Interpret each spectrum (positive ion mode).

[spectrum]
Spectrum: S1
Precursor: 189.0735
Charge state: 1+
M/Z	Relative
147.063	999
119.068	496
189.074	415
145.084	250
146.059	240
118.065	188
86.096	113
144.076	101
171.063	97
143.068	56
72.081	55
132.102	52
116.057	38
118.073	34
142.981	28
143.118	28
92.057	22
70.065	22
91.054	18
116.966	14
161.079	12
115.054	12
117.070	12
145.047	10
Reads as siloxane background ion. Retention 0.8 min.

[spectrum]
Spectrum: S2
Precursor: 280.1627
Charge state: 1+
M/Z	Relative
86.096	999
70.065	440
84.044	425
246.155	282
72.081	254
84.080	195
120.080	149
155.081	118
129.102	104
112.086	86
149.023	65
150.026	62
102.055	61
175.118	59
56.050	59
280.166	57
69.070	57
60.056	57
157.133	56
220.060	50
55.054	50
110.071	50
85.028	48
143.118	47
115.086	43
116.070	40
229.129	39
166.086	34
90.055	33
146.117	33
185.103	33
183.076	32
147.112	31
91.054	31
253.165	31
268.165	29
Tentative composition C14H22N3O3+. Retention 1.1 min.

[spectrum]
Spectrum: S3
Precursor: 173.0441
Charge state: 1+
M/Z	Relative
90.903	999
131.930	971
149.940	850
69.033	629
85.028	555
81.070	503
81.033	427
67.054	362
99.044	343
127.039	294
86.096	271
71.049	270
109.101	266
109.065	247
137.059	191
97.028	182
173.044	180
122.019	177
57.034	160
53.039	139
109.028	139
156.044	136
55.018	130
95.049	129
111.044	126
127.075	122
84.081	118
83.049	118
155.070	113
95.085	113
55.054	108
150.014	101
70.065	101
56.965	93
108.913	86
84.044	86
Losses from the precursor: CH2O2 to 127.039, CH2O2 + H2O to 109.028, C2H2O3 to 99.044. Low-mass fragments fit 99.044 C5H7O2+, 85.028 C4H5O2+, 81.033 C5H5O+, 69.033 C4H5O+, 67.054 C5H7+. Retention 0.9 min.

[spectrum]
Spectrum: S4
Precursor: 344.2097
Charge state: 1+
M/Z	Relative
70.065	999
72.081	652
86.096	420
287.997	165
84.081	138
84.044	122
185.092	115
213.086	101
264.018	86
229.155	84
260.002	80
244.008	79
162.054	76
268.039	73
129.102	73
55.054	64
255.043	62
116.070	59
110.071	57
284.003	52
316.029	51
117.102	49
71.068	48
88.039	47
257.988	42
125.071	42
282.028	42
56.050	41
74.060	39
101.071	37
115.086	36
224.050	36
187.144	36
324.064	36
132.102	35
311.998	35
Low-mass fragments fit 86.096 C5H12N+, 84.081 C5H10N+, 84.044 C4H6NO+, 72.081 C4H10N+, 70.065 C4H8N+. Retention 1.8 min.

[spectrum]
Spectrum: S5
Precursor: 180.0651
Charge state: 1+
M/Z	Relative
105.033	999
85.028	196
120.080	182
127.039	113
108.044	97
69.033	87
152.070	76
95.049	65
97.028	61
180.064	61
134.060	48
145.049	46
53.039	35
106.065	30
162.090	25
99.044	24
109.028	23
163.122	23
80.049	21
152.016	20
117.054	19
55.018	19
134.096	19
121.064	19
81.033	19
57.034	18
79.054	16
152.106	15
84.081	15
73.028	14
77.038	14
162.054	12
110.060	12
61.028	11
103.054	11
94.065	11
Losses from the precursor: C2H5NO2 to 105.033. Fragment formulas: 105.033 C7H5O+, 85.028 C4H5O2+. [M+H]+ of C9H9NO3, probably Hippuric acid, O=C(O)CNC(=O)c1ccccc1. Retention 1.3 min.
Chance of each structure for C9H9NO3 [M+H]+: Hippuric acid, O=C(O)CNC(=O)c1ccccc1 (81%); none of these (19%)

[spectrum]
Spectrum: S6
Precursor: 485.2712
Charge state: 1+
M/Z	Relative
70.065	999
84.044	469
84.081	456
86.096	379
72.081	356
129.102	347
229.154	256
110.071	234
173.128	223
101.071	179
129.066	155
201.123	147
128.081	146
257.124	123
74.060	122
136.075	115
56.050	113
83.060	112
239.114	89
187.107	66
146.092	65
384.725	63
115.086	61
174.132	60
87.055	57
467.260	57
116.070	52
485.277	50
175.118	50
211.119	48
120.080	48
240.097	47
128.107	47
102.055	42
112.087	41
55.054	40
Fragments: 84.081 C5H10N+, 84.044 C4H6NO+, 70.065 C4H8N+. Ion C21H37N6O7+, likely [M+H]+ of C21H36N6O7; structure open. Retention 2.1 min.

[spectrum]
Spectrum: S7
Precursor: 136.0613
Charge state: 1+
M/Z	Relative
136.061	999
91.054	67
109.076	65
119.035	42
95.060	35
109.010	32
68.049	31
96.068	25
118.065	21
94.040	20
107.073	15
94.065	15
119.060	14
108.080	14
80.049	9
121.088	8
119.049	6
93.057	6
Losses from the precursor: NH3 to 119.035. The ion is C5H6N5+. Retention 3.6 min.

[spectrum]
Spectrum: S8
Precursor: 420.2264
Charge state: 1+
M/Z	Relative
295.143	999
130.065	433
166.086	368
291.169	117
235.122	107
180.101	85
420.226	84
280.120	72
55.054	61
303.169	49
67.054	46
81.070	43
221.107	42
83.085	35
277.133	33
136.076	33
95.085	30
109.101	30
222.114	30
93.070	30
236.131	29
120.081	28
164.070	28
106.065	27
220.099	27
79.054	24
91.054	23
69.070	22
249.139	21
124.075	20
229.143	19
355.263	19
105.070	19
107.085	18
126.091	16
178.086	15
Assigned ions: 295.143 C18H19N2O2+, 291.169 C16H23N2O3+, 166.086 C9H12NO2+, 130.065 C9H8N+. Tentative composition C25H30N3O3+. Retention 2.7 min.

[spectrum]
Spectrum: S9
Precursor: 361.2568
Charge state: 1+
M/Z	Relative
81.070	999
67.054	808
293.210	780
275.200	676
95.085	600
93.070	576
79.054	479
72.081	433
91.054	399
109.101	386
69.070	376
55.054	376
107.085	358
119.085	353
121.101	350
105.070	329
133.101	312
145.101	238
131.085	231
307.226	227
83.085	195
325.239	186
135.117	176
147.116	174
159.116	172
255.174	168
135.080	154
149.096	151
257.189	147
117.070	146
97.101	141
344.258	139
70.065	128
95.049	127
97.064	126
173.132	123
Losses from the precursor: 3 H2O to 307.226. Low-mass fragments fit 95.085 C7H11+, 93.070 C7H9+, 81.070 C6H9+, 79.054 C6H7+, 67.054 C5H7+. Retention 2.7 min.

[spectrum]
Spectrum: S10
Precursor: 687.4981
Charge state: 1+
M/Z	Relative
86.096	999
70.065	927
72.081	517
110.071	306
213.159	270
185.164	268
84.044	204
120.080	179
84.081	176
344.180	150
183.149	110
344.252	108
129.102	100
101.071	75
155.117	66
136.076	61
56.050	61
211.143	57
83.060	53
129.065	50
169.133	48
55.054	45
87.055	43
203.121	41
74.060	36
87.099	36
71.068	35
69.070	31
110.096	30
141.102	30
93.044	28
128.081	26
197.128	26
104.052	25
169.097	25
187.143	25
Tentative composition C34H67N6O8+. Another ion of the same compound would help confirm this. Retention 2.4 min.

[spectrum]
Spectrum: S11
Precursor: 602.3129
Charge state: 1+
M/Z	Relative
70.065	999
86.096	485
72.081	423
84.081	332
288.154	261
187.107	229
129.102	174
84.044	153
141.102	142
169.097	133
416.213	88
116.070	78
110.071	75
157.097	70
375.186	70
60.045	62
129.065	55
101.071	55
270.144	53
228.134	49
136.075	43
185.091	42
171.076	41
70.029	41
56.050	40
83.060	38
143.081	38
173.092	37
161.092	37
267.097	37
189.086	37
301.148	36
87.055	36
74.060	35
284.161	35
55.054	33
Ion C25H44N7O10+, likely [M+H]+ of C25H43N7O10; structure open. Retention 2.1 min.

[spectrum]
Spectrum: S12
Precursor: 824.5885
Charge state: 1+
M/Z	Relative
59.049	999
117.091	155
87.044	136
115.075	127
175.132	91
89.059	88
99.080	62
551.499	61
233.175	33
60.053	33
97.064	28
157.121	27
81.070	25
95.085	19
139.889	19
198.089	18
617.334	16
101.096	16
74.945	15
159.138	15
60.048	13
Low-mass fragments fit 117.091 C6H13O2+, 115.075 C6H11O2+, 89.059 C4H9O2+, 87.044 C4H7O2+, 59.049 C3H7O+. Retention 4.2 min.

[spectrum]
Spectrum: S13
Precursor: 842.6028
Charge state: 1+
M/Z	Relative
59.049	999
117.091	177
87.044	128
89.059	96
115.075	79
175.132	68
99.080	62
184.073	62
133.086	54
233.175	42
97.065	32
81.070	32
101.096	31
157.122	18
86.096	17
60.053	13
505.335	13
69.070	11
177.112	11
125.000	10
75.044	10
Low-mass fragments fit 117.091 C6H13O2+, 115.075 C6H11O2+, 89.059 C4H9O2+, 87.044 C4H7O2+, 59.049 C3H7O+. Retention 3.9 min.

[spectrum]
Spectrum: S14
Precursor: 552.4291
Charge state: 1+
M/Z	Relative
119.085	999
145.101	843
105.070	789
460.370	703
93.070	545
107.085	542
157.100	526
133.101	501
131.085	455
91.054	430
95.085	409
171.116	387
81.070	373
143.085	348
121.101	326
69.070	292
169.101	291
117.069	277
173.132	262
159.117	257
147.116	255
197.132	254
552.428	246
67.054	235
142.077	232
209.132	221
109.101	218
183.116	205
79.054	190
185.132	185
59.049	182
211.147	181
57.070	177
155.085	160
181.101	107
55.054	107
Low-mass fragments fit 145.101 C11H13+, 119.085 C9H11+, 107.085 C8H11+, 105.070 C8H9+, 93.070 C7H9+. Formula candidates: C38H54N3+ (score 0.16, explains 94%). Retention 3.9 min.

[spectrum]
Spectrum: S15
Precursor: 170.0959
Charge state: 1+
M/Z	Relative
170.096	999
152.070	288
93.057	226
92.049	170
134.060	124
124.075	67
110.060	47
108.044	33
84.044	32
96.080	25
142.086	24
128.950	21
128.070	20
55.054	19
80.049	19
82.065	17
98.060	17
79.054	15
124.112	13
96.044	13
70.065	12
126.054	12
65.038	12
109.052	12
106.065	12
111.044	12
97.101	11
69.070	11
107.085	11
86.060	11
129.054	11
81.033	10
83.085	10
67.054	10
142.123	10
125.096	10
Losses from the precursor: C6H6 to 92.049. The ion is C12H12N+. Retention 2.9 min.

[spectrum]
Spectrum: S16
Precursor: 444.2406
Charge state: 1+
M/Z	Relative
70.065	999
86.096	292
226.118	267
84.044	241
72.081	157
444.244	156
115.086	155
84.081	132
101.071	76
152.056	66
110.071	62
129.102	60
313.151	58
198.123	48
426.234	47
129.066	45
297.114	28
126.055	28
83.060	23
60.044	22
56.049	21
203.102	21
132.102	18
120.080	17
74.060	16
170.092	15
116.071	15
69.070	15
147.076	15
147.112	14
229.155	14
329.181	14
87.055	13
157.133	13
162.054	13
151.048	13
Low-mass fragments fit 115.086 C5H11N2O+, 86.096 C5H12N+, 84.044 C4H6NO+, 72.081 C4H10N+, 70.065 C4H8N+. Retention 1.6 min.

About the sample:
Organism: Mus musculus
Mass spectrometer: Q Exactive
Study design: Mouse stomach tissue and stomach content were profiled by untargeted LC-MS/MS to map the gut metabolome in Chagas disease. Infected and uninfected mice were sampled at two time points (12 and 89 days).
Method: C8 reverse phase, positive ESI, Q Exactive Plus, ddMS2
Material: stomach tissue
Project: Mice GIMap Stomach Positive
